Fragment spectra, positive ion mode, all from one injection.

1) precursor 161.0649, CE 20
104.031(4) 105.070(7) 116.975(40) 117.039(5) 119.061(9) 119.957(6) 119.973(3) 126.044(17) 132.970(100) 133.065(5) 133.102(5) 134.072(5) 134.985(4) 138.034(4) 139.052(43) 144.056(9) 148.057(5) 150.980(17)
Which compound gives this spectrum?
No confident match or formula.

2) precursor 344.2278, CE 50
56.965(36) 67.054(8) [C5H7+] 70.065(9) 84.960(7) 85.028(46) [C4H5O2+] 86.096(8) 89.060(100) [C4H9O2+ (piece *CCOCCO)] 95.085(9) [C7H11+] 119.085(7) [C9H11+] 134.012(7) 168.011(11) 224.023(12) 225.007(18) 243.018(25) 254.033(26) 272.044(17) 275.070(8) 293.081(7)
What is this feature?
C14H30O8, seen as [M+NH4]+; assigned to heptaethylene glycol, OCCOCCOCCOCCOCCOCCOCCO. This scan alone may not settle the call. (p = 0.93).
Chance of each structure for C14H30O8 [M+NH4]+: heptaethylene glycol, OCCOCCOCCOCCOCCOCCOCCO, p=0.93; something else, p=0.07

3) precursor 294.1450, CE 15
70.065(10) [C4H8N+] 115.087(8) [C5H11N2O+] 119.055(6) 159.077(33) [C6H11N2O3+] 208.004(6) 214.047(6) 221.117(8) [C13H17O3+ (CH3N3O lost)] 230.070(40) 233.128(9) [C13H17N2O2+ (CH3NO2 lost)] 240.030(6) 248.081(33) 251.899(11) 252.977(6) 252.991(31) 265.927(6) 271.050(7) 276.123(8) 277.119(100) [C14H17N2O4+ (NH3 lost)]
Identity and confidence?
Best ion formula, uncertain: C14H20N3O4+. (p = 0.74).

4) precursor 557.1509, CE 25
56.080(2) 76.963(2) 138.051(1) 146.151(1) 153.174(3) 165.053(3) 172.196(2) 178.214(3) 203.225(2) 205.086(100) [C12H13O3+] 214.776(2) 215.227(2) 248.209(2) 271.052(2) 349.092(2) 381.118(87) [C18H21O9+] 381.146(4) 500.105(2)
What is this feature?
Best ion formula, uncertain: C24H29O15+. (p = 0.70).

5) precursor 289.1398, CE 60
55.018(18) [C3H3O+] 55.054(4) [C4H7+] 56.965(15) 73.029(15) [C3H5O2+] 79.054(10) [C6H7+] 81.070(5) [C6H9+] 84.045(22) [C4H6NO+] 84.960(12) 86.097(100) [C5H12N+] 91.054(11) [C7H7+] 93.070(4) [C7H9+] 95.049(4) [C6H7O+] 101.023(27) [C4H5O3+] 105.070(6) [C8H9+] 107.049(6) [C7H7O+] 112.039(10) [C5H6NO2+] 116.966(4) 121.076(6) [C7H9N2+]
Annotation?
Likely formula C12H20N2O6 ([M+H]+, ion C12H21N2O6+). (p = 0.80).

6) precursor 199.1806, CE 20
72.045(4) [C3H6NO+] 74.097(100) [C4H12N+] 83.086(5) [C6H11+] 93.070(5) [C7H9+] 100.076(35) [C5H10NO+ (C6H13N lost)] 116.962(13) 117.102(4) 133.989(4) 134.973(9) 135.081(8) 153.102(4) 157.076(13) 163.075(4) 163.087(4) 181.097(8) 182.071(7) 184.074(6) 199.180(58) [C11H23N2O+ precursor]
Best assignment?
Likely formula C11H22N2O ([M+H]+, ion C11H23N2O+). Likely class: Organic carbonic acids and derivatives. (p = 0.76).
Chance of each structure for C11H22N2O [M+H]+: 3-cyclohexyl-1,1-diethylurea, CCN(CC)C(=O)NC1CCCCC1, p=0.38; something else, p=0.62

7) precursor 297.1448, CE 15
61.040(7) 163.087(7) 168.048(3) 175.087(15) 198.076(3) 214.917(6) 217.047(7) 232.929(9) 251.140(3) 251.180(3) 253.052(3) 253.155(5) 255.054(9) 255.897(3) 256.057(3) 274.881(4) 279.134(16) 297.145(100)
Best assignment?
Likely formula C14H20N2O5 ([M+H]+, ion C14H21N2O5+).

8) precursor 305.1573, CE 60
55.054(15) [C4H7+] 56.965(20) 57.034(6) [C3H5O+] 60.081(5) 67.054(5) [C5H7+] 79.054(6) [C6H7+] 84.081(9) 84.960(5) 85.029(100) [C4H5O2+] 86.032(40) 91.054(13) [C7H7+] 93.070(5) [C7H9+] 97.101(5) [C7H13+] 105.070(8) [C8H9+] 116.966(7) 119.086(7) [C9H11+] 134.060(8) 256.736(5)
Identity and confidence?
Tentatively Hexaethylene glycol, OCCOCCOCCOCCOCCOCCO (C12H26O7, [M+Na]+). Another ion of the same compound would help confirm this. (p = 0.52).

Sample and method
Species named by the depositors: Homo sapiens
Title: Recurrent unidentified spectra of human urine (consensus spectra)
